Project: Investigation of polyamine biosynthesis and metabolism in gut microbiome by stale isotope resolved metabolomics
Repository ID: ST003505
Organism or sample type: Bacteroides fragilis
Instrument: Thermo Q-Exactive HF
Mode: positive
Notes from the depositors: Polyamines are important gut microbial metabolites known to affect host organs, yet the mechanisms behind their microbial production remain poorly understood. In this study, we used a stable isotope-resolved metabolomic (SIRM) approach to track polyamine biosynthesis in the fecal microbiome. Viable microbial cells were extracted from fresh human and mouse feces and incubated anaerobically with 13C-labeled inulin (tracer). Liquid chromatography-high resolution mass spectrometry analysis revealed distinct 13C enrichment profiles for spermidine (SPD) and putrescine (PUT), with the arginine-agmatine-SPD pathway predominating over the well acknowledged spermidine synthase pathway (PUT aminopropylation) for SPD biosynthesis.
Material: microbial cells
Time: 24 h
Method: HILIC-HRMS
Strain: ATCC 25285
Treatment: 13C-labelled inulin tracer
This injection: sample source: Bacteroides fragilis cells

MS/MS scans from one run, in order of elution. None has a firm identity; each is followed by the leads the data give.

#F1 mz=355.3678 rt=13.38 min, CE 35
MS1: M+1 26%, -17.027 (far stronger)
> 50 %: [69.070 [C5H9+] 338.341]
20–50 %: [57.071 [C4H9+] 71.086 [C5H11+] 81.070 [C6H9+] 83.086 [C6H11+] 95.086 [C7H11+] 97.102 [C7H13+] 100.076 [C5H10NO+] 121.101 [C9H13+] 149.132 [C11H17+] 303.304 304.878 321.315]
-> Ion formula C22H47N2O+; adduct and structure open.

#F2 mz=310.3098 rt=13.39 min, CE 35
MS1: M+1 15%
> 50 %: [69.070 [C5H9+] 83.086 [C6H11+] 84.081 [C5H10N+] 97.102 [C7H13+] 226.127 310.310 [C20H40NO+ precursor]]
20–50 %: [57.071 [C4H9+] 95.086 [C7H11+] 121.102 [C9H13+] 129.074 131.090 135.117 [C10H15+] 274.148 275.274 [C20H35+]]
-> Ion formula C20H40NO+; adduct and structure open.

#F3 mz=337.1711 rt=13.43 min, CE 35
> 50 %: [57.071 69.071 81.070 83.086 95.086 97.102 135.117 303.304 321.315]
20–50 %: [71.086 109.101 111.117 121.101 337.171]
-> Fragments with one fitting formula: 135.117 C10H15+, 121.101 C9H13+, 111.117 C8H15+, 109.101 C8H13+, 97.102 C7H13+, 95.086 C7H11+, 83.086 C6H11+, 81.070 C6H9+, 71.086 C5H11+, 69.071 C5H9+, 57.071 C4H9+. Formula candidates: C12H25N4O7+ (score 0.36, explains 89%).

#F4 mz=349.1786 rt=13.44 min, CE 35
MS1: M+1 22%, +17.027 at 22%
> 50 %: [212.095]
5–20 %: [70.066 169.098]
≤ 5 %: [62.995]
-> Fragments with one fitting formula: 169.098 C8H13N2O2+, 70.066 C4H8N+. Formula candidates: C15H29N2O5S+ (score 0.15, explains 59%).

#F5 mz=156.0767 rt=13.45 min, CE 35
> 50 %: [110.072 [C5H8N3+ histidine immonium]]
20–50 %: [156.077 [C6H10N3O2+ precursor]]
5–20 %: [95.061 [C5H7N2+]]
≤ 5 %: [83.061 [C4H7N2+ (*Cc1c[nH]cn1)]]
-> [M+H]+ of C6H9N3O2, probably histidine, NC(Cc1c[nH]cn1)C(=O)O. Class: Carboxylic acids and derivatives.
Candidates for C6H9N3O2 [M+H]+, with the chance of each: histidine, NC(Cc1c[nH]cn1)C(=O)O (0.90) | none of these (0.10)

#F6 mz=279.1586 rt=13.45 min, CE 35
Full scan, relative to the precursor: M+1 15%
> 50 %: [149.023 [C8H5O3+]]
5–20 %: [57.071 [C4H9+]]
-> Likely formula C16H22O4 ([M+H]+, ion C16H23O4+). Class: Benzene and substituted derivatives.
Candidates for C16H22O4 [M+H]+, with the chance of each: Dibutyl phthalate, CCCCOC(=O)c1ccccc1C(=O)OCCCC (0.30) | Diisobutyl phthalate, CC(C)COC(=O)c1ccccc1C(=O)OCC(C)C (0.08) | none of these (0.62)

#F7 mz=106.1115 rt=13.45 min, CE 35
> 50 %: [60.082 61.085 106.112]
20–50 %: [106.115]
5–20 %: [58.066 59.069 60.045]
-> Fragments with one fitting formula: 60.082 C3H10N+.

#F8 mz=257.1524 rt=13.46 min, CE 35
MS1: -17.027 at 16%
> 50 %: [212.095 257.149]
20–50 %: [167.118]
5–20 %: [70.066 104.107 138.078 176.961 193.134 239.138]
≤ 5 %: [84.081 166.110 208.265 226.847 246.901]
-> Losses from the precursor: C2H7N to 212.095. Fragments with one fitting formula: 104.107 C5H14NO+, 70.066 C4H8N+.

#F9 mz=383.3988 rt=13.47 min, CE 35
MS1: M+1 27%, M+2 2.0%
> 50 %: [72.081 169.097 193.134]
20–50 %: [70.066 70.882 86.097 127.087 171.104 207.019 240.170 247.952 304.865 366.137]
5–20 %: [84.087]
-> Best ion formula, uncertain: C24H51N2O+. A better scan would help confirm this.

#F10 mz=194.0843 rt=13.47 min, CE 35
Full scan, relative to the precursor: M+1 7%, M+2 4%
> 50 %: [194.084 [C7H16NO3S+ precursor]]
20–50 %: [72.081 [C4H10N+] 123.011 [C3H7O3S+]]
5–20 %: [135.044 147.080]
≤ 5 %: [58.066 [C3H8N+] 71.074 84.081 [C5H10N+] 148.039 163.039 176.961]
-> Best ion formula, uncertain: C7H16NO3S+.

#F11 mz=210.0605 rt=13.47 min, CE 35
> 50 %: [129.018 [C5H5O4+] 157.013 [C6H5O5+] 164.071 193.097]
20–50 %: [139.003 147.029 [C5H7O5+] 183.149]
5–20 %: [50.949 54.077 56.046 61.910 84.081 125.071 193.133]
-> [M+NH4]+ of C6H8O7; best candidate, uncertain: Citric acid, O=C(O)CC(O)(CC(=O)O)C(=O)O. A better scan would help confirm this.
Candidates for C6H8O7 [M+NH4]+, with the chance of each: Citric acid, O=C(O)CC(O)(CC(=O)O)C(=O)O (0.67) | Isocitric acid, O=C(O)CC(C(=O)O)C(O)C(=O)O (0.05) | 2-(dioxiran-3-ylmethyl)-2-hydroxybutanedioic acid, O=C(O)CC(O)(CC1OO1)C(=O)O (0.05) | 1-hydroxypropane-1,1,3-tricarboxylic acid, O=C(O)CCC(O)(C(=O)O)C(=O)O (0.04) | none of these (0.19)

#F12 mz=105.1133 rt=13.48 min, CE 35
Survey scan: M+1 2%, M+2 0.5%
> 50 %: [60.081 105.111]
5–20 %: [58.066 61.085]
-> Best ion formula, uncertain: C3H13N4+.

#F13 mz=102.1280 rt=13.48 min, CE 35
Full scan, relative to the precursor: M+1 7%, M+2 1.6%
> 50 %: [102.128 [C6H16N+ precursor]]
5–20 %: [74.097 [C4H12N+]]
≤ 5 %: [58.066 [C3H8N+] 72.081 [C4H10N+]]
-> [M+H]+ of C6H15N; best candidate, uncertain: Triethylamine, CCN(CC)CC. Class: Organonitrogen compounds.
Candidates for C6H15N [M+H]+, with the chance of each: Triethylamine, CCN(CC)CC (0.55) | none of these (0.45)

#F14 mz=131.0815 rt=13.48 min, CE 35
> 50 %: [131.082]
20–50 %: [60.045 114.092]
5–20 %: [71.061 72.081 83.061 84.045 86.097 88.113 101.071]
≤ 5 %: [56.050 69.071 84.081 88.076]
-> Likely formula C5H10N2O2 ([M+H]+, ion C5H11N2O2+). The spectrum may be mixed.

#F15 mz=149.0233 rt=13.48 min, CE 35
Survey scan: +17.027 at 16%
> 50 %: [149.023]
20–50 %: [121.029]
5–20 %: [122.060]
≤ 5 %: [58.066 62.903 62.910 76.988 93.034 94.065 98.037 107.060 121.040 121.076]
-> Ion formula C8H5O3+; adduct and structure open. May be an in-source fragment.

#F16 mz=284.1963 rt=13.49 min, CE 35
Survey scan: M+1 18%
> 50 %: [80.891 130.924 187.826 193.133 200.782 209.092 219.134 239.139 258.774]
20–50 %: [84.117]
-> Best ion formula, uncertain: C14H26N3O3+. A better scan would help confirm this. Some main peaks are unassigned, so the spectrum may be mixed.

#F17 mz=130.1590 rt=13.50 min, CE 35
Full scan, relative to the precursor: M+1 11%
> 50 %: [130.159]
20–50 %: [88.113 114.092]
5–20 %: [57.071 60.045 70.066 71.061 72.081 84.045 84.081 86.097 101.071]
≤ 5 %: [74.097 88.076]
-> Ion formula C8H20N+; adduct and structure open.

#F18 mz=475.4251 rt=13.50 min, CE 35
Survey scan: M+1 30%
> 50 %: [121.065 [C8H9O+]]
20–50 %: [138.091 [C8H12NO+]]
5–20 %: [122.068]
-> Likely formula C30H51NO2 ([M+NH4]+, ion C30H55N2O2+).

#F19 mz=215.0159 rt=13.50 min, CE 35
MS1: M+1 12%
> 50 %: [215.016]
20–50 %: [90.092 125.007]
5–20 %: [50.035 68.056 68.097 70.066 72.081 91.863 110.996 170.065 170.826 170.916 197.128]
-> No annotation.

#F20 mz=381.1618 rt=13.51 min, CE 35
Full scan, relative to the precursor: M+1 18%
> 50 %: [72.081 [C4H10N+] 169.097 [C8H13N2O2+] 364.135 [C14H26N3O4S2+]]
20–50 %: [127.087 [C6H11N2O+] 240.170 [C12H22N3O2+] 293.062 [C10H17N2O4S2+] 310.089 [C10H20N3O4S2+] 381.162 [C14H29N4O4S2+ precursor]]
5–20 %: [75.092 [C3H11N2+] 84.081 [C5H10N+] 151.087 [C8H11N2O+] 165.999 [C4H8NO2S2+] 208.009 305.122]
-> Best ion formula, uncertain: C14H29N4O4S2+.

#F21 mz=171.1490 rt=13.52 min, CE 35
> 50 %: [125.107 [C7H13N2+] 171.149 [C9H19N2O+ precursor]]
20–50 %: [89.071 [C3H9N2O+]]
5–20 %: [72.045 [C3H6NO+] 83.086 [C6H11+] 126.091 [C7H12NO+] 142.086 154.086 155.118 [C8H15N2O+]]
≤ 5 %: [114.091 [C6H12NO+] 126.111 153.102]
-> Likely formula C9H18N2O ([M+H]+, ion C9H19N2O+). The spectrum may be mixed.

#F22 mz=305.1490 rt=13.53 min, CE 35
> 50 %: [121.065 [C8H9O+]]
20–50 %: [305.149 [C16H21N2O4+ precursor]]
5–20 %: [93.070 [C7H9+] 113.060 [C6H9O2+] 185.092 [C8H13N2O3+]]
≤ 5 %: [129.018 [C5H5O4+] 167.081 [C8H11N2O2+]]
-> Best ion formula, uncertain: C16H21N2O4+.

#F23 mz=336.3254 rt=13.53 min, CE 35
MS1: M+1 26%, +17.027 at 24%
> 50 %: [69.071 [C5H9+] 70.066 [C4H8N+] 81.070 [C6H9+] 83.086 [C6H11+] 95.086 [C7H11+] 97.102 [C7H13+] 109.102 [C8H13+] 175.119 319.299]
20–50 %: [67.055 [C5H7+] 123.117 [C9H15+] 167.082 257.161 301.289 [C22H37+]]
-> Ion formula C22H42NO+; adduct and structure open.

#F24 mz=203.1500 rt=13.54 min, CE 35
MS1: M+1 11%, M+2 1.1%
> 50 %: [203.150 [C8H19N4O2+ precursor]]
20–50 %: [70.066 [C4H8N+] 88.087 [C3H10N3+] 116.071 [C5H10NO2+] 158.129 [C7H16N3O+]]
5–20 %: [71.061 [C3H7N2+] 158.092 [C6H12N3O2+] 172.108 [C7H14N3O2+]]
≤ 5 %: [72.081 [C4H10N+] 115.087 [C5H11N2O+] 133.097 [C5H13N2O2+] 185.118]
-> [M+H]+ of C8H18N4O2; best candidate, uncertain: Symmetric dimethylarginine, CN=C(NC)NCCCC(N)C(=O)O. Class: Carboxylic acids and derivatives.
Candidates for C8H18N4O2 [M+H]+, with the chance of each: Symmetric dimethylarginine, CN=C(NC)NCCCC(N)C(=O)O (0.53) | N,N-dimethylarginine, [H]N=C(NCCCC(N)C(=O)O)N(C)C (0.12) | none of these (0.35)

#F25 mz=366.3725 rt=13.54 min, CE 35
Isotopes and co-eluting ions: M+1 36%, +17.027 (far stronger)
> 50 %: [69.071 [C5H9+] 70.066 [C4H8N+] 83.086 [C6H11+] 95.086 [C7H11+] 97.102 [C7H13+] 366.374 [C24H48NO+ precursor]]
20–50 %: [55.055 [C4H7+] 84.081 [C5H10N+] 86.060 [C4H8NO+] 121.101 [C9H13+] 135.117 [C10H15+] 323.983 331.335 349.346 [C24H45O+]]
-> A weak lead: FA 24:1 amide, C24H47NO, [M+H]+.

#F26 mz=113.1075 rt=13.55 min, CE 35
> 50 %: [70.066 [C4H8N+] 95.061 96.081 [C6H10N+] 113.108 [C6H13N2+ precursor]]
20–50 %: [68.050 [C4H6N+] 79.055]
5–20 %: [68.089 69.071 [C5H9+] 84.054]
-> Likely formula C6H12N2 ([M+H]+, ion C6H13N2+).

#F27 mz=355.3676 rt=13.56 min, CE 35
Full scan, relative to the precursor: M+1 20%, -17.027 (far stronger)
> 50 %: [97.102 [C7H13+] 338.341]
20–50 %: [69.071 [C5H9+] 83.086 [C6H11+] 95.086 [C7H11+] 100.076 [C5H10NO+] 109.101 [C8H13+] 111.117 [C8H15+] 121.101 [C9H13+] 135.117 [C10H15+] 149.133 [C11H17+] 303.304 304.874 321.315]
-> Ion formula C22H47N2O+; adduct and structure open.

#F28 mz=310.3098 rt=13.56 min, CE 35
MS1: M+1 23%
> 50 %: [69.071 [C5H9+] 83.086 [C6H11+] 84.081 [C5H10N+] 97.102 [C7H13+] 226.127 310.310 [C20H40NO+ precursor]]
20–50 %: [57.071 [C4H9+] 81.070 [C6H9+] 95.086 [C7H11+] 111.117 [C8H15+] 128.071 135.117 [C10H15+] 274.147 275.273 [C20H35+]]
-> Ion formula C20H40NO+; adduct and structure open.

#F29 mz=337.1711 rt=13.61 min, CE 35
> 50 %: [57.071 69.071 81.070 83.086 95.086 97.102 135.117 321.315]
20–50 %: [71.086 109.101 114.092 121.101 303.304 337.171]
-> Fragments with one fitting formula: 135.117 C10H15+, 121.101 C9H13+, 114.092 C6H12NO+, 109.101 C8H13+, 97.102 C7H13+, 95.086 C7H11+, 83.086 C6H11+, 81.070 C6H9+, 71.086 C5H11+, 69.071 C5H9+, 57.071 C4H9+. Formula candidates: C12H25N4O7+ (score 0.37, explains 90%).
